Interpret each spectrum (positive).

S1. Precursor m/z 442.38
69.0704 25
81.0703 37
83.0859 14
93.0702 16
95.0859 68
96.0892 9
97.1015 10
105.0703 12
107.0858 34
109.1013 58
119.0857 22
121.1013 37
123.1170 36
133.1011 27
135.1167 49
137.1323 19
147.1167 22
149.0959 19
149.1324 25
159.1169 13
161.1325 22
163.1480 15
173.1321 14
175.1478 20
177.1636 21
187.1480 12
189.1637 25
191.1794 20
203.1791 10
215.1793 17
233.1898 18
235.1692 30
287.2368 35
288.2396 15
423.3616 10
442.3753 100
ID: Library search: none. No formula scored well. By mass alone: 135.1167 C10H15+, 133.1011 C10H13+, 123.1170 C9H15+, 121.1013 C9H13+, 109.1013 C8H13+, 107.0858 C8H11+, 95.0859 C7H11+, 81.0703 C6H9+. Retention 496 s.

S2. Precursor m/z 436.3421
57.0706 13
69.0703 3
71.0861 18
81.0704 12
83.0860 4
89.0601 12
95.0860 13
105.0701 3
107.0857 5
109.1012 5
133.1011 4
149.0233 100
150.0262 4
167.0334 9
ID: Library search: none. No formula scored well. By mass alone: 109.1012 C8H13+, 95.0860 C7H11+, 89.0601 C4H9O2+, 81.0704 C6H9+, 71.0861 C5H11+. Retention 497 s.

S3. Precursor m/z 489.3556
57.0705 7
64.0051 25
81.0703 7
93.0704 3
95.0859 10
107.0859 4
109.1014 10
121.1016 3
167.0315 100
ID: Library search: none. No formula scored well. By mass alone: 109.1014 C8H13+, 95.0859 C7H11+, 81.0703 C6H9+, 57.0705 C4H9+. Retention 493 s.

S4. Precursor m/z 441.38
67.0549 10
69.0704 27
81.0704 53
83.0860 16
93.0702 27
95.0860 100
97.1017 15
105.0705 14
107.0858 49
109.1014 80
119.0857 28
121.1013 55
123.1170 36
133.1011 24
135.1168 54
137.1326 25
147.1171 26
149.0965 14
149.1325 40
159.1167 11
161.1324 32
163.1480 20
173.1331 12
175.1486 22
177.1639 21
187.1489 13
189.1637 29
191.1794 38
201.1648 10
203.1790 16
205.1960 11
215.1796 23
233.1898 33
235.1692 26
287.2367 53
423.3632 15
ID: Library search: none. No formula scored well. By mass alone: 149.1325 C11H17+, 135.1168 C10H15+, 123.1170 C9H15+, 121.1013 C9H13+, 109.1014 C8H13+, 107.0858 C8H11+, 95.0860 C7H11+, 81.0704 C6H9+. Retention 495 s.

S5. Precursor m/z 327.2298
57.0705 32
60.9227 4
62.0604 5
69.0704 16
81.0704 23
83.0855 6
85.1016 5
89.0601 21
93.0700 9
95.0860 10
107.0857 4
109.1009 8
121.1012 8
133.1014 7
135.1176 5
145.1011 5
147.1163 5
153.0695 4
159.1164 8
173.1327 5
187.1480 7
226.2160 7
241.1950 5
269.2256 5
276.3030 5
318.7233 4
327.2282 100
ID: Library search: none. No formula scored well. By mass alone: 121.1012 C9H13+, 109.1009 C8H13+, 95.0860 C7H11+, 93.0700 C7H9+, 89.0601 C4H9O2+, 81.0704 C6H9+, 69.0704 C5H9+, 57.0705 C4H9+. Retention 494 s.

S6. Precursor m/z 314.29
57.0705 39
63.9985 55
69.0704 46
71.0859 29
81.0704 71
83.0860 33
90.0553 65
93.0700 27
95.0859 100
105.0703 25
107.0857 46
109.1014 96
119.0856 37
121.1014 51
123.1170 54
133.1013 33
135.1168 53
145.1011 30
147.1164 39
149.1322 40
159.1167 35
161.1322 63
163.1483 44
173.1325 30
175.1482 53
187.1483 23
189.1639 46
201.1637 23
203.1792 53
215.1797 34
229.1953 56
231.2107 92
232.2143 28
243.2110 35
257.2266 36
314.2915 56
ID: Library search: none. No formula scored well. By mass alone: 109.1014 C8H13+, 107.0857 C8H11+, 95.0859 C7H11+, 90.0553 C3H8NO2+, 83.0860 C6H11+, 81.0704 C6H9+, 69.0704 C5H9+, 57.0705 C4H9+. Retention 495 s.

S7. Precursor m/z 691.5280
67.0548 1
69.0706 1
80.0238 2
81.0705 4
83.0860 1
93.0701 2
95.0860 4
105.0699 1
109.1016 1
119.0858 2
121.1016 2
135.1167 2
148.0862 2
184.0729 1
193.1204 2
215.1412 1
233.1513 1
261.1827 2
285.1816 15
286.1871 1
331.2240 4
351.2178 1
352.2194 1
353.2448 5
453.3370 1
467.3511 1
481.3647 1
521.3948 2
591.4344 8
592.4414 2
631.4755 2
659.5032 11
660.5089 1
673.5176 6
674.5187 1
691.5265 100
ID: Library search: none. No formula scored well. By mass alone: 135.1167 C10H15+, 121.1016 C9H13+, 119.0858 C9H11+, 109.1016 C8H13+, 95.0860 C7H11+, 93.0701 C7H9+, 81.0705 C6H9+, 67.0548 C5H7+. Retention 498 s.

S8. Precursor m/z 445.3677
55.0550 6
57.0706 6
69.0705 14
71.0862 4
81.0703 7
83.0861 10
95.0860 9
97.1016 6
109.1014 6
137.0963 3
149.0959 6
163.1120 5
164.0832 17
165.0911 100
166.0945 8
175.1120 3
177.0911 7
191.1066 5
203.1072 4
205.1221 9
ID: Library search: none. No formula scored well. By mass alone: 163.1120 C11H15O+, 149.0959 C10H13O+, 109.1014 C8H13+, 97.1016 C7H13+, 95.0860 C7H11+, 83.0861 C6H11+, 81.0703 C6H9+. Retention 493 s.

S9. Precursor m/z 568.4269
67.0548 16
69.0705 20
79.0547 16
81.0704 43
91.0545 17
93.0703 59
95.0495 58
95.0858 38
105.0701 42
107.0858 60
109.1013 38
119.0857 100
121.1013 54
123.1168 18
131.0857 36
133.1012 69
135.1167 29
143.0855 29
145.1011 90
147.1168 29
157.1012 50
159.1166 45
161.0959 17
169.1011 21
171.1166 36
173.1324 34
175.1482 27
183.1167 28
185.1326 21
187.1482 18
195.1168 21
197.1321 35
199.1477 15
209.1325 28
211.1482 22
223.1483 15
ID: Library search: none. No formula scored well. By mass alone: 157.1012 C12H13+, 145.1011 C11H13+, 133.1012 C10H13+, 121.1013 C9H13+, 119.0857 C9H11+, 107.0858 C8H11+, 95.0495 C6H7O+, 93.0703 C7H9+. Retention 497 s.

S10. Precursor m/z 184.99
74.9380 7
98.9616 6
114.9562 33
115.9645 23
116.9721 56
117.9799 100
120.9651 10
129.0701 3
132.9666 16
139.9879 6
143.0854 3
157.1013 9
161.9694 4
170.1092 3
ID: Likely inorganic or metal-containing ion. (p = 0.80). Retention 492 s.

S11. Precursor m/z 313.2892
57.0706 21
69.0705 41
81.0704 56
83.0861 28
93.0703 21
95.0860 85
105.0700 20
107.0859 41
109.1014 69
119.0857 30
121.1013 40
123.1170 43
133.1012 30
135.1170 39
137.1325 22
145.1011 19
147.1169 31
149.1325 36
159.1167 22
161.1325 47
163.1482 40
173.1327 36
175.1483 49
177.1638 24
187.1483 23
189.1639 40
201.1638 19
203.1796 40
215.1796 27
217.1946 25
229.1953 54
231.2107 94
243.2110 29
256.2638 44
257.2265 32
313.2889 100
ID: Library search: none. No formula scored well. By mass alone: 161.1325 C12H17+, 123.1170 C9H15+, 121.1013 C9H13+, 109.1014 C8H13+, 107.0859 C8H11+, 95.0860 C7H11+, 81.0704 C6H9+, 69.0705 C5H9+. Retention 494 s.

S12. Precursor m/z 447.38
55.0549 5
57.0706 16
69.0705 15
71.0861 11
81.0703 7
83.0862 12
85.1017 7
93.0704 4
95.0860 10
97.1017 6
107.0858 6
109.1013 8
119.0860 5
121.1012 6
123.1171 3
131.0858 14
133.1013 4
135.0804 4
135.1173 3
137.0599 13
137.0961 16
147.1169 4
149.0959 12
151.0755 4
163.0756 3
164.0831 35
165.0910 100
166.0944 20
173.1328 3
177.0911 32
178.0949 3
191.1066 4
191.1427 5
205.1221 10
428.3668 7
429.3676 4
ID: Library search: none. No formula scored well. By mass alone: 149.0959 C10H13O+, 137.0961 C9H13O+, 137.0599 C8H9O2+, 131.0858 C10H11+, 95.0860 C7H11+, 83.0862 C6H11+, 71.0861 C5H11+, 69.0705 C5H9+. Retention 492 s.

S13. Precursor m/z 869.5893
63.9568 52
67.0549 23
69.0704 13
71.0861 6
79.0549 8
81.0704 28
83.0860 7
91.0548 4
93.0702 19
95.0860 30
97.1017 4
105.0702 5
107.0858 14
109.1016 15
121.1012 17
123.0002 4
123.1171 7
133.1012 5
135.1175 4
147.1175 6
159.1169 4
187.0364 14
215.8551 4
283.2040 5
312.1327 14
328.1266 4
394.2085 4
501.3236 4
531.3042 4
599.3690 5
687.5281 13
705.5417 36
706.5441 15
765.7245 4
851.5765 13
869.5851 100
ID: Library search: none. No formula scored well. By mass alone: 121.1012 C9H13+, 109.1016 C8H13+, 107.0858 C8H11+, 95.0860 C7H11+, 93.0702 C7H9+, 81.0704 C6H9+, 69.0704 C5H9+, 67.0549 C5H7+. Retention 496 s.

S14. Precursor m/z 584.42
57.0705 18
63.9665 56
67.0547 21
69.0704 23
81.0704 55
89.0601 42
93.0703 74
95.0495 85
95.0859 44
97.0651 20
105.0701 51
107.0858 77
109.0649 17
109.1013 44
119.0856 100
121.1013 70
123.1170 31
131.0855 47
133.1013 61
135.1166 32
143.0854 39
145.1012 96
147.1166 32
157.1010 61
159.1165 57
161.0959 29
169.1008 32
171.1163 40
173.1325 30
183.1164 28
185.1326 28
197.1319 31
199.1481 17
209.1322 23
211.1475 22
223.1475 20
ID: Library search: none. No formula scored well. By mass alone: 157.1010 C12H13+, 145.1012 C11H13+, 133.1013 C10H13+, 121.1013 C9H13+, 119.0856 C9H11+, 107.0858 C8H11+, 95.0495 C6H7O+, 93.0703 C7H9+. Retention 498 s.

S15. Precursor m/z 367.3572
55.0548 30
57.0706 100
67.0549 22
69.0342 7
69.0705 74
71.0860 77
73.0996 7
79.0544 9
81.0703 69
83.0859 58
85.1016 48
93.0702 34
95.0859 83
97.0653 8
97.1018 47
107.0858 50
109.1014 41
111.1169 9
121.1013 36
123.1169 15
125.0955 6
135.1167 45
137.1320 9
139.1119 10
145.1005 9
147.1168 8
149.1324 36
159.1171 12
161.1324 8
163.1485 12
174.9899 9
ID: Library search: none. No formula scored well. By mass alone: 135.1167 C10H15+, 107.0858 C8H11+, 97.1018 C7H13+, 95.0859 C7H11+, 85.1016 C6H13+, 83.0859 C6H11+, 81.0703 C6H9+, 71.0860 C5H11+. Retention 494 s.

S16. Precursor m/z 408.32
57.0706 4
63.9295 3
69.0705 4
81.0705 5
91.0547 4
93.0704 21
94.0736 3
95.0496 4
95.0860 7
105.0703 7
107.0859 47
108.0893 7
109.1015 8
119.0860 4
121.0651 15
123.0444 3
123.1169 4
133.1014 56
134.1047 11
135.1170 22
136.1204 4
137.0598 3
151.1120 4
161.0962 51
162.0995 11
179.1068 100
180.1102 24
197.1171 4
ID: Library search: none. No formula scored well. By mass alone: 135.1170 C10H15+, 133.1014 C10H13+, 121.0651 C8H9O+, 109.1015 C8H13+, 107.0859 C8H11+, 105.0703 C8H9+, 95.0860 C7H11+, 93.0704 C7H9+. Retention 495 s.

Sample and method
Sample origin: Euphorbiaceae
MS platform: Q-Exactive Plus
Preparation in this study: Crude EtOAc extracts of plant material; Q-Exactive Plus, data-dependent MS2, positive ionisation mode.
Run details: setting: New Caledonia; method: Q-Exactive Plus, ddMS2, positive mode; material: plant crude extract; extract: ethyl acetate
Dataset: New Caledonian Euphorbiaceae part1
Tags: euphorbiaceae, new-caledonia
MassIVE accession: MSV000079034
